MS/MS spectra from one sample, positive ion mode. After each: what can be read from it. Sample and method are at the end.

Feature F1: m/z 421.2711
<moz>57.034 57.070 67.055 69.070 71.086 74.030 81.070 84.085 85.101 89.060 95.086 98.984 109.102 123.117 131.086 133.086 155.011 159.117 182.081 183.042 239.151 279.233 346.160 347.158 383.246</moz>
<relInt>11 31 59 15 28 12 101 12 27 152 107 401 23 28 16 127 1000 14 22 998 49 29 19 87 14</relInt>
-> Best ion formula, uncertain: C21H42O6P+. This scan alone may not settle the call. Confidence 0.72. It comes off at 7.4 min.
Ranked candidates for C21H41O6P [M+H]+: CPA(18:0/0:0), CCCCCCCCCCCCCCCCCC(=O)OCC1COP(=O)(O)O1, p=26% | something else, p=74%

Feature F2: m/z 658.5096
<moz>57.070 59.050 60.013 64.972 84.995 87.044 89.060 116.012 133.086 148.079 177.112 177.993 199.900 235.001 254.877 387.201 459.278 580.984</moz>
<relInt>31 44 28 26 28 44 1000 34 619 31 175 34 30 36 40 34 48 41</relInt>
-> Peaks explained: 177.112 C8H17O4+, 133.086 C6H13O3+, 89.060 C4H9O2+. Likely formula C33H68O11 ([M+NH4]+, ion C33H72NO11+). Confidence 0.77. It comes off at 7.3 min.
Ranked candidates for C33H68O11 [M+NH4]+: C13-Alcohol-10-ethoxylate, CCCCCCCCCCCCCOCCOCCOCCOCCOCCOCCOCCOCCOCCOCCO, p=23% | CCCCCCCCCCCC(C)OCCOCCOCCOCCOCCOCCOCCOCCOCCOCCO, p=20% | CC(C)CCCCCCCCCCOCCOCCOCCOCCOCCOCCOCCOCCOCCOCCO, p=5% | something else, p=52%

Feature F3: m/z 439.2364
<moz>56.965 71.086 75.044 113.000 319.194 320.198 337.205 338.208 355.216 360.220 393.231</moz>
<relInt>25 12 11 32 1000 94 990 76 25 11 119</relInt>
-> Ranked ion formulas (unconfirmed): C20H41O6P2+ (96% of fragment height). Mass differences fit CH2O2 to 393.231. It comes off at 7.3 min.

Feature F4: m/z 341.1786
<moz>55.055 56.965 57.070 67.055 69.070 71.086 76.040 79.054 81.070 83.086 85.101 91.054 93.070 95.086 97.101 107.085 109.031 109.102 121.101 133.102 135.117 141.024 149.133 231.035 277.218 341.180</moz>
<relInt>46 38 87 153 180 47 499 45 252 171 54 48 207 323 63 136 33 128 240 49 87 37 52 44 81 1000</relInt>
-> By mass alone: 95.086 C7H11+, 81.070 C6H9+, 76.040 C2H6NO2+. It comes off at 7.5 min.

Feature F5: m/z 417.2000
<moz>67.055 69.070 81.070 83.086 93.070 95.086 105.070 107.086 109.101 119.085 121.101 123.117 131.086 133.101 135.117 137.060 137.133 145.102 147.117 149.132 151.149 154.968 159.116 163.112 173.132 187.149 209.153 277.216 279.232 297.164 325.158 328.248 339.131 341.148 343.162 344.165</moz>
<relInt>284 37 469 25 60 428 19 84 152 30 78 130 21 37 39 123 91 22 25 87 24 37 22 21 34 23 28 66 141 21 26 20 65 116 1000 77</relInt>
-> By mass alone: 95.086 C7H11+, 81.070 C6H9+, 67.055 C5H7+. It comes off at 7.4 min.

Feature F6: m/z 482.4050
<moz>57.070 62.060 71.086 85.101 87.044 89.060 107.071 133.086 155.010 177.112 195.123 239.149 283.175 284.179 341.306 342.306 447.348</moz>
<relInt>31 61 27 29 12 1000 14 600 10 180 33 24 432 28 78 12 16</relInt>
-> Likely formula C25H52O7 ([M+NH4]+, ion C25H56NO7+). Confidence 0.88. It comes off at 7.4 min.
Ranked candidates for C25H52O7 [M+NH4]+: CCCCCCCCCCCCCOCCOCCOCCOCCOCCOCCO, p=27% | CCCCCCCCCCCC(C)OCCOCCOCCOCCOCCOCCO (in silico), p=8% | something else, p=65%

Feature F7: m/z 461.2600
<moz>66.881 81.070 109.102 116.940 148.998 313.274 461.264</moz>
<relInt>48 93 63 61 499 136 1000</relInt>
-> By mass alone: 109.102 C8H13+, 81.070 C6H9+. It comes off at 7.4 min.

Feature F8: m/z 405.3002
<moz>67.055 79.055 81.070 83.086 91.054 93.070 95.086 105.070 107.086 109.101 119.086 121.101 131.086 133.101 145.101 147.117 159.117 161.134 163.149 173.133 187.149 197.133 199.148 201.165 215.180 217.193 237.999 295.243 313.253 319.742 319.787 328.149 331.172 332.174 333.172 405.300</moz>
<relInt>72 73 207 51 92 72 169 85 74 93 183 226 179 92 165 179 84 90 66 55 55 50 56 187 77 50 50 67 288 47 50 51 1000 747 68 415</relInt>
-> Fragment formulas: 313.253 C22H33O+, 201.165 C15H21+, 147.117 C11H15+, 121.101 C9H13+, 119.086 C9H11+, 81.070 C6H9+. Composition C25H41O4+; not identified further. Confidence 1.00. It comes off at 7.5 min.

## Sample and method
Species: Mus musculus
Instrument: Q Exactive
Run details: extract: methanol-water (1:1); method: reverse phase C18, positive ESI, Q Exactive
Data set: ABX 3D Mouse Plates 1-16
